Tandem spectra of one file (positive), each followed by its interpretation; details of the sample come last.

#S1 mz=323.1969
323.197 = 1.00 C17H27N2O4+ precursor, 84.081 = 0.20 C5H10N+, 223.144 = 0.19 C12H19N2O2+, 86.097 = 0.09 C5H12N+, 70.066 = 0.06 C4H8N+, 96.045 = 0.05 C5H6NO+, 101.060 = 0.05 C5H9O2+, 164.070 = 0.05 C9H10NO2+, 116.071 = 0.04 C5H10NO2+, 72.081 = 0.04 C4H10N+
Tentative composition C17H27N2O4+. This spectrum alone may not be enough to confirm it. Retention time: 169 s.

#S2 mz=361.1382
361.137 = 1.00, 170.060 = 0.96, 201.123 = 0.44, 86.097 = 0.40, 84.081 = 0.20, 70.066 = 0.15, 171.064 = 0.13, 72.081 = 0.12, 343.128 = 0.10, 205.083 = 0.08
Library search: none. No formula scored well. Mass differences fit H2O to 343.128. Small ions: 86.097 C5H12N+, 84.081 C5H10N+, 72.081 C4H10N+, 70.066 C4H8N+. Possible markers: 86.097 (leucine or isoleucine immonium), 84.081 (lysine or pipecolate immonium), 70.066 (proline immonium). Retention time: 169 s.

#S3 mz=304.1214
304.120 = 1.00 C13H22NO5S+ precursor, 84.081 = 0.79 C5H10N+, 146.027 = 0.63 C5H8NO2S+, 286.110 = 0.62 C13H20NO4S+ (H2O lost), 93.070 = 0.46 C7H9+, 180.101 = 0.38 C10H14NO2+, 226.090 = 0.36 C11H16NO2S+ (C2H6O3 lost), 70.066 = 0.35 C4H8N+, 240.104 = 0.29, 199.078 = 0.25 C10H15O2S+
Ion C13H22NO5S+, likely [M+H]+ of C13H21NO5S; structure open. Retention time: 170 s.

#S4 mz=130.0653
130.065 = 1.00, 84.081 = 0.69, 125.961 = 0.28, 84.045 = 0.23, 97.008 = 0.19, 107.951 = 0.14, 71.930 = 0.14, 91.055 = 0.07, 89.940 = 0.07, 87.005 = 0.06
Tentative composition C9H8N+. A better scan would help confirm this. Some main peaks are unassigned, so the spectrum may be mixed. Retention time: 170 s.

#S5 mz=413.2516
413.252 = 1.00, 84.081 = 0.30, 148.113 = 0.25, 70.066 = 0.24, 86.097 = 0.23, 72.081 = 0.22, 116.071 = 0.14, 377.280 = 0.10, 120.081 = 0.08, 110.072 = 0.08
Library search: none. No formula scored well. Small ions: 148.113 C10H14N+, 120.081 C8H10N+, 116.071 C5H10NO2+, 110.072 C5H8N3+, 86.097 C5H12N+, 84.081 C5H10N+, 72.081 C4H10N+, 70.066 C4H8N+. Possible markers: 120.081 (phenylalanine immonium), 110.072 (histidine immonium), 86.097 (leucine or isoleucine immonium). Retention time: 171 s.

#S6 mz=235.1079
235.108 = 1.00 C12H15N2O3+ precursor, 217.097 = 0.82 C12H13N2O2+ (H2O lost), 191.081 = 0.67 C10H11N2O2+ (C2H4O lost), 147.092 = 0.16 C9H11N2+ (C3H4O3 lost), 189.102 = 0.13 C11H13N2O+ (CH2O2 lost), 218.100 = 0.05, 173.071 = 0.04 C10H9N2O+ (C2H6O2 lost), 161.107 = 0.04 C10H13N2+ (C2H2O3 lost), 192.085 = 0.03, 84.081 = 0.03
[M+H]+ of C12H14N2O3; best candidate, uncertain: 4-(2-hydroxyethyl)-6,7-dimethyl-1H-quinoxaline-2,3-dione, Cc1cc2[nH]c(=O)c(=O)n(CCO)c2cc1C. Retention time: 171 s.
Structure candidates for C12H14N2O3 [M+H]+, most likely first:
- 56% 4-(2-hydroxyethyl)-6,7-dimethyl-1H-quinoxaline-2,3-dione, Cc1cc2[nH]c(=O)c(=O)n(CCO)c2cc1C
- 44% none of these

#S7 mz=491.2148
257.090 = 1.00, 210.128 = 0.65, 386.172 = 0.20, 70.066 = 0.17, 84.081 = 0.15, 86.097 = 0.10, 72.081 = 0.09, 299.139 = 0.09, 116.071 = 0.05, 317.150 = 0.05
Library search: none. No formula scored well. Small ions: 116.071 C5H10NO2+, 86.097 C5H12N+, 84.081 C5H10N+, 72.081 C4H10N+, 70.066 C4H8N+. Possible markers: 70.066 (proline immonium). Retention time: 171 s.

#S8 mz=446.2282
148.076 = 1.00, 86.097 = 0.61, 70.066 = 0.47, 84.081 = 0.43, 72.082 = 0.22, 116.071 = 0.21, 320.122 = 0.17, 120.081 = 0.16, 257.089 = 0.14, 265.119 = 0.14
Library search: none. No formula scored well. Small ions: 120.081 C8H10N+, 116.071 C5H10NO2+, 86.097 C5H12N+, 84.081 C5H10N+. Possible markers: 120.081 (phenylalanine immonium), 86.097 (leucine or isoleucine immonium), 84.081 (lysine or pipecolate immonium). Retention time: 172 s.

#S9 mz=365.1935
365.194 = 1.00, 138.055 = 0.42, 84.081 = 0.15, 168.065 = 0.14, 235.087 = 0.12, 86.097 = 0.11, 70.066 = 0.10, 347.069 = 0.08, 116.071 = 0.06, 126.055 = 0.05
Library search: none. No formula scored well. Small ions: 138.055 C7H8NO2+, 126.055 C6H8NO2+, 116.071 C5H10NO2+, 86.097 C5H12N+, 84.081 C5H10N+, 70.066 C4H8N+. Possible markers: 86.097 (leucine or isoleucine immonium), 84.081 (lysine or pipecolate immonium), 70.066 (proline immonium). Retention time: 173 s.

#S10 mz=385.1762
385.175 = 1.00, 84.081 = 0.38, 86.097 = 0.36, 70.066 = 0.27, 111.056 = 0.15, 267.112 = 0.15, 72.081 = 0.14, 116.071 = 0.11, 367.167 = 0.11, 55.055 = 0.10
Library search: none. No formula scored well. Mass differences fit H2O to 367.167. Small ions: 116.071 C5H10NO2+, 111.056 C5H7N2O+, 86.097 C5H12N+, 84.081 C5H10N+, 72.081 C4H10N+. Possible markers: 86.097 (leucine or isoleucine immonium), 84.081 (lysine or pipecolate immonium). Retention time: 173 s.

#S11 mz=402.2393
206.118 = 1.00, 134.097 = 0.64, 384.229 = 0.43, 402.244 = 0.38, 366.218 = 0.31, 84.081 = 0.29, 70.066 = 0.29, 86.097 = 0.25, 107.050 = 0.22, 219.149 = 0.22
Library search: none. Ranked ion formulas (unconfirmed): C22H32N3O4+ 0.75. The first would be C22H31N3O4 as [M+H]+. Assuming C22H32N3O4+: fragment formulas: 384.229 C22H30N3O3+, 366.218 C22H28N3O2+, 219.149 C13H19N2O+, 206.118 C12H16NO2+, 134.097 C9H12N+, 107.050 C7H7O+, 86.097 C5H12N+, 84.081 C5H10N+, 70.066 C4H8N+. Mass differences fit H2O to 384.229. Retention time: 174 s.

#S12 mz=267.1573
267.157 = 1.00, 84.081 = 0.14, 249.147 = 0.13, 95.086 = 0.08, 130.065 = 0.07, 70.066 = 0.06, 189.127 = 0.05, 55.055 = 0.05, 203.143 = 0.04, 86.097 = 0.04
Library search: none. No formula scored well. Mass differences fit H2O to 249.147. Small ions: 130.065 C9H8N+, 95.086 C7H11+, 86.097 C5H12N+, 84.081 C5H10N+, 70.066 C4H8N+. Possible markers: 130.065 (indole methylene), 86.097 (leucine or isoleucine immonium), 84.081 (lysine or pipecolate immonium). Retention time: 174 s.

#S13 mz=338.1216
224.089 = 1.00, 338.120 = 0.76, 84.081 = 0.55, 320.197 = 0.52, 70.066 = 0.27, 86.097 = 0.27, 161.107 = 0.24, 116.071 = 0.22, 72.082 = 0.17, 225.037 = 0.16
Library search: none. No formula scored well. Small ions: 161.107 C10H13N2+, 116.071 C5H10NO2+, 86.097 C5H12N+, 84.081 C5H10N+. Possible markers: 86.097 (leucine or isoleucine immonium), 84.081 (lysine or pipecolate immonium). Retention time: 174 s.

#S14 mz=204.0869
138.055 = 1.00 C7H8NO2+ (CH6O3 lost), 126.055 = 0.83 C6H8NO2+ (C2H6O3 lost), 84.045 = 0.53 C4H6NO+, 144.065 = 0.34 C6H10NO3+ (C2H4O2 lost), 188.070 = 0.27, 146.060 = 0.24, 84.081 = 0.19 C5H10N+, 168.065 = 0.17 C8H10NO3+ (2 H2O lost), 119.086 = 0.17, 159.117 = 0.12
[M+H-H2O]+ of C8H15NO6; probably N-acetylglucosamine, CC(=O)NC1C(O)OC(CO)C(O)C1O or a near isomer. Retention time: 174 s.
Structure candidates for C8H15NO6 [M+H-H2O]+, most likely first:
- 31% N-acetylglucosamine, CC(=O)NC1C(O)OC(CO)C(O)C1O
- 5% N-Acetyl-D-Mannosamine, CC(=O)NC(C=O)C(O)C(O)C(O)CO
- 64% none of these

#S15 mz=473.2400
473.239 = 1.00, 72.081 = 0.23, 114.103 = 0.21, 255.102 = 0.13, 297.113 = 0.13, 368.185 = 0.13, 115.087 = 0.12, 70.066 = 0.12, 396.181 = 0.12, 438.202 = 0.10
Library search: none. No formula scored well. Small ions: 115.087 C5H11N2O+, 114.103 C5H12N3+, 70.066 C4H8N+. Possible markers: 70.066 (proline immonium). Retention time: 175 s.

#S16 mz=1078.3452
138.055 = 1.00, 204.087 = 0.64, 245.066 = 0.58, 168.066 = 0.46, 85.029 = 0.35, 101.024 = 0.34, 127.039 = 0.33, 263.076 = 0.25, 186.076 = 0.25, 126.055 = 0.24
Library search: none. No formula scored well. Small ions: 168.066 C8H10NO3+, 138.055 C7H8NO2+, 127.039 C6H7O3+, 126.055 C6H8NO2+, 101.024 C4H5O3+, 85.029 C4H5O2+. Retention time: 175 s.

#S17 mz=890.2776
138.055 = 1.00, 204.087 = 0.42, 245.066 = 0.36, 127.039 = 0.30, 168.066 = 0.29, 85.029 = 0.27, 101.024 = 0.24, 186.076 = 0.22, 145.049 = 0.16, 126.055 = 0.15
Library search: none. No formula scored well. Small ions: 168.066 C8H10NO3+, 138.055 C7H8NO2+, 127.039 C6H7O3+, 126.055 C6H8NO2+, 101.024 C4H5O3+. Retention time: 175 s.

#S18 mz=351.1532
238.068 = 1.00 C9H13NNaO5+, 351.152 = 0.69 C15H24N2NaO6+ precursor, 86.097 = 0.16 C5H12N+, 84.081 = 0.13 C5H10N+, 70.066 = 0.09 C4H8N+, 194.042 = 0.08 C7H9NNaO4+, 72.081 = 0.07 C4H10N+, 192.138 = 0.06 C12H18NO+, 116.071 = 0.06 C5H10NO2+, 307.127 = 0.05 C13H20N2NaO5+ (C2H4O lost)
Ion C15H24N2NaO6+, likely [M+Na]+ of C15H24N2O6; structure open. Another ion of the same compound would help confirm this. Retention time: 176 s.

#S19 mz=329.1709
170.081 = 1.00 C8H12NO3+, 152.071 = 0.81 C8H10NO2+, 86.097 = 0.30 C5H12N+, 84.081 = 0.26 C5H10N+, 70.066 = 0.13 C4H8N+, 197.092 = 0.11 C9H13N2O3+, 282.146 = 0.10, 140.071 = 0.09 C7H10NO2+, 180.065 = 0.09 C9H10NO3+, 72.081 = 0.08 C4H10N+
Ion C15H25N2O6+, likely [M+H]+ of C15H24N2O6; structure open. Retention time: 176 s.

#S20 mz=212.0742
212.074 = 1.00 C10H14NO2S+ precursor, 164.071 = 0.63 C9H10NO2+ (CH4S lost), 120.081 = 0.40 C8H10N+ (C2H4O2S lost), 166.069 = 0.32 C9H12NS+ (CH2O2 lost), 178.086 = 0.19 C10H12NO2+ (H2S lost), 94.066 = 0.17 C6H8N+, 134.097 = 0.15 C9H12N+ (CH2O2S lost), 70.066 = 0.12 C4H8N+, 84.082 = 0.07 C5H10N+, 148.112 = 0.06 C10H14N+ (O2S lost)
Tentative composition C10H14NO2S+. Retention time: 176 s.
Structure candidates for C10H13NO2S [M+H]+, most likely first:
- 27% 2-anilino-4-sulfanylbutanoic acid, O=C(O)C(CCS)Nc1ccccc1
- 17% 3-phenyl-2-(sulfanylmethylamino)propanoic acid, O=C(O)C(Cc1ccccc1)NCS
- 56% none of these

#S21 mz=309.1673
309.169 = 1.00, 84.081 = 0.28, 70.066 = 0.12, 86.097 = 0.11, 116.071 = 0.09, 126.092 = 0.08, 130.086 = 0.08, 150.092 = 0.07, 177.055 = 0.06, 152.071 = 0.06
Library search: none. No formula scored well. Small ions: 150.092 C9H12NO+, 130.086 C6H12NO2+, 126.092 C7H12NO+, 116.071 C5H10NO2+, 86.097 C5H12N+, 84.081 C5H10N+. Possible markers: 86.097 (leucine or isoleucine immonium), 84.081 (lysine or pipecolate immonium). Retention time: 176 s.

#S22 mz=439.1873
201.054 = 1.00 C12H9O3+, 439.187 = 0.72 C24H27N2O6+ precursor, 256.060 = 0.68 C14H10NO4+, 323.091 = 0.49 C19H15O5+, 72.081 = 0.34 C4H10N+, 422.159 = 0.29 C24H24NO6+ (NH3 lost), 298.107 = 0.24 C17H16NO4+, 291.064 = 0.09, 70.066 = 0.09 C4H8N+, 84.081 = 0.08 C5H10N+
Ion C24H27N2O6+, likely [M+H]+ of C24H26N2O6; structure open. Retention time: 177 s.

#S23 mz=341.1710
112.076 = 1.00 C6H10NO+, 182.081 = 0.50 C9H12NO3+, 210.076 = 0.37 C10H12NO4+, 295.166 = 0.33 C15H23N2O4+ (CH2O2 lost), 114.092 = 0.24 C6H12NO+, 86.097 = 0.20 C5H12N+, 251.139 = 0.19 C13H19N2O3+ (C3H6O3 lost), 140.070 = 0.18 C7H10NO2+, 84.081 = 0.18 C5H10N+, 138.091 = 0.16 C8H12NO+
Tentative composition C16H25N2O6+. Retention time: 177 s.

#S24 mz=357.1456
357.145 = 1.00 C19H21N2O5+ precursor, 84.081 = 0.26 C5H10N+, 180.101 = 0.22 C10H14NO2+, 134.097 = 0.20 C9H12N+, 86.097 = 0.19 C5H12N+, 70.066 = 0.15 C4H8N+, 116.071 = 0.14 C5H10NO2+, 129.102 = 0.12 C6H13N2O+, 339.190 = 0.10, 194.118 = 0.10 C11H16NO2+
Tentative composition C19H21N2O5+. Retention time: 177 s.

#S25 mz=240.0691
164.071 = 1.00 C9H10NO2+ (C2H4OS lost), 120.081 = 0.44 C8H10N+, 212.074 = 0.28 C10H14NO2S+ (CO lost), 131.016 = 0.27 C5H7O2S+, 240.069 = 0.27 C11H14NO3S+ precursor, 83.013 = 0.14 C4H3O2+, 192.065 = 0.11 C10H10NO3+ (CH4S lost), 166.068 = 0.09 C9H12NS+ (C2H2O3 lost), 110.060 = 0.07 C6H8NO+, 178.086 = 0.06 C10H12NO2+ (CH2OS lost)
Tentative composition C11H14NO3S+. Retention time: 177 s.
Structure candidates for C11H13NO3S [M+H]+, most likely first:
- 10% CSCCC1C(=O)OCc2ccc(C=O)n21
- 90% none of these

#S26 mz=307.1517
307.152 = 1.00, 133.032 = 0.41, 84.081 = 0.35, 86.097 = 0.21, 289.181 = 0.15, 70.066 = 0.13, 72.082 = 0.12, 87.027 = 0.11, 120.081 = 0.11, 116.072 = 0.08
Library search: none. No formula scored well. Small ions: 120.081 C8H10N+, 86.097 C5H12N+, 84.081 C5H10N+. Possible markers: 120.081 (phenylalanine immonium), 86.097 (leucine or isoleucine immonium), 84.081 (lysine or pipecolate immonium). Retention time: 178 s.

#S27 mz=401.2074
72.081 = 1.00 C4H10N+, 86.097 = 0.35 C5H12N+, 70.066 = 0.33 C4H8N+, 89.108 = 0.32 C4H13N2+, 84.081 = 0.29 C5H10N+, 120.081 = 0.18 C8H10N+, 107.050 = 0.17 C7H7O+, 146.081 = 0.12 C6H12NO3+, 116.071 = 0.10 C5H10NO2+, 100.076 = 0.09 C5H10NO+
Ion C22H29N2O5+, likely [M+H]+ of C22H28N2O5; structure open. A better scan would help confirm this. Retention time: 178 s.
Structure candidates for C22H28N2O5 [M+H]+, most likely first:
- 16% O=C(CCc1ccc(O)cc1)NCCCCNC(=O)CCc1ccc(O)c(O)c1 (in silico)
- 84% none of these

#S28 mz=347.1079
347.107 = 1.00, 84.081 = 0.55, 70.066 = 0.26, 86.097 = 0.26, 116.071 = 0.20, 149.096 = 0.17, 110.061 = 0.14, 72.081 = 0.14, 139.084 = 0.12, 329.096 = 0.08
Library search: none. Ranked ion formulas (unconfirmed): C13H19N2O9+ 0.84. The first would be C13H18N2O9 as [M+H]+. Assuming C13H19N2O9+: main product ions: 149.096 C10H13O+, 116.071 C5H10NO2+, 110.061 C6H8NO+, 86.097 C5H12N+, 84.081 C5H10N+, 72.081 C4H10N+, 70.066 C4H8N+. Retention time: 179 s.

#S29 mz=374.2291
215.139 = 1.00 C10H19N2O3+, 86.097 = 0.64 C5H12N+, 70.066 = 0.42 C4H8N+, 84.081 = 0.40 C5H10N+, 214.107 = 0.39 C10H16NO4+, 116.071 = 0.21 C5H10NO2+, 243.134 = 0.21 C11H19N2O4+, 72.081 = 0.18 C4H10N+, 170.117 = 0.15 C9H16NO2+, 133.032 = 0.14
Ion C17H32N3O6+, likely [M+H]+ of C17H31N3O6; structure open. Retention time: 179 s.

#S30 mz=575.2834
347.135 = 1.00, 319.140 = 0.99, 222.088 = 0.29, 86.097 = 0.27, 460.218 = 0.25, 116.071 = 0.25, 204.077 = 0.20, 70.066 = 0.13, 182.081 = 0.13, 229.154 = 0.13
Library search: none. No formula scored well. Small ions: 116.071 C5H10NO2+, 86.097 C5H12N+. Possible markers: 86.097 (leucine or isoleucine immonium). Retention time: 179 s.

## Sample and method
Sample origin: Rattus norvegicus
MS platform: Q Exactive
Preparation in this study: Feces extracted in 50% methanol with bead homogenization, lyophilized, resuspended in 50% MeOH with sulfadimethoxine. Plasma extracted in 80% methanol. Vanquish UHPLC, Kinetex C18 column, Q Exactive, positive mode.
Material: feces
Extract: methanol-water methanol-water (1:1)
Time: time point 1
Method: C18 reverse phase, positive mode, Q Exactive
Latitude and longitude as deposited: 42.06 N, 87.67 W
Strain: Sprague Dawley
Treatment: control diet
Data set: ONR Primary - Stool and Plasma
MassIVE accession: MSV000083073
